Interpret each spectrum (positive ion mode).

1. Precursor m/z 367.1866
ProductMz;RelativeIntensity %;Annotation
97.0748;9.63;C5H9N2+
134.9360;5.45;
135.0551;6.74;C7H7N2O+
136.0728;8.13;
138.0663;16.69;
139.0700;9.63;C3H11N2O4+
144.0999;9.31;
148.0742;47.80;
149.0802;15.19;
151.0763;13.26;C9H11O2+
152.0648;8.34;
166.0586;18.18;
189.0388;6.84;C7H9O6+
190.1190;7.70;
208.0952;100.00;C11H14NO3+
209.0955;10.05;
221.1443;7.28;
233.1159;9.20;C14H17O3+
233.1408;20.64;
252.1242;5.77;C13H18NO4+
260.0215;6.41;
278.1390;12.41;C15H20NO4+ (loss of C3H7NO2)
279.1397;7.17;
281.1569;8.87;
284.2918;6.52;
309.1575;9.84;
310.1525;5.88;
333.1969;9.20;
ID: Ion C18H27N2O6+, likely [M+H]+ of C18H26N2O6; structure open. Elutes at 3.0 min.

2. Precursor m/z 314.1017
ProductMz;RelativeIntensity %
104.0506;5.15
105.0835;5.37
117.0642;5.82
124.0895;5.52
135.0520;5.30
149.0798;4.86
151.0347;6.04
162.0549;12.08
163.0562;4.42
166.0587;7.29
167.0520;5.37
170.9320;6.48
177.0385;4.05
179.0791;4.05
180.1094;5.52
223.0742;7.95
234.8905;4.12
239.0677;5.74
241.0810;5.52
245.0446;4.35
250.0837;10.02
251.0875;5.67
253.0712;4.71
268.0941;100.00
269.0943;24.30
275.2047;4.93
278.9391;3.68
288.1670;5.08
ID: Ion C17H16NO5+, likely [M+H]+ of C17H15NO5; structure open. Elutes at 3.6 min.

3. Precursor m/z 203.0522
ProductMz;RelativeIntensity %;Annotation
102.0420;7.16;
124.0039;11.79;
124.9996;8.95;
184.0340;5.90;
185.0411;100.00;C12H9S+ (loss of H2O)
186.0247;6.95;
186.0493;60.11;
187.0327;4.42;
187.0616;6.74;
188.0417;5.26;
ID: [M+H]+ of C12H10OS, probably Diphenylsulfoxide, [O-][S+](c1ccccc1)c1ccccc1. Elutes at 4.1 min.
Structure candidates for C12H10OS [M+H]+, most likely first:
Diphenylsulfoxide, [O-][S+](c1ccccc1)c1ccccc1 0.73
none of these 0.27

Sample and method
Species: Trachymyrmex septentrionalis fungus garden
Acquired on: maXis
Study design: Fungus garden extracts from Trachymyrmex septentrionalis ant colonies were profiled by LC-MS/MS to test an ion identity networking workflow. The design is observational across colonies, with methanol blanks and a standard mix.
Preparation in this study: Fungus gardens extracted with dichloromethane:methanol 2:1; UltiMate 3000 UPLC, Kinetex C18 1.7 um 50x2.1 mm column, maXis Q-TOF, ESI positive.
Latitude and longitude as deposited: 33.08 N, 81.77 W
Method: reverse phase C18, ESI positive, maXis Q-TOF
Extract: dichloromethane-methanol 2:1
Material: fungus garden
Study: IIN - Fungus-growing T. septentrionalis Gardens Extracts LC-MS/MS
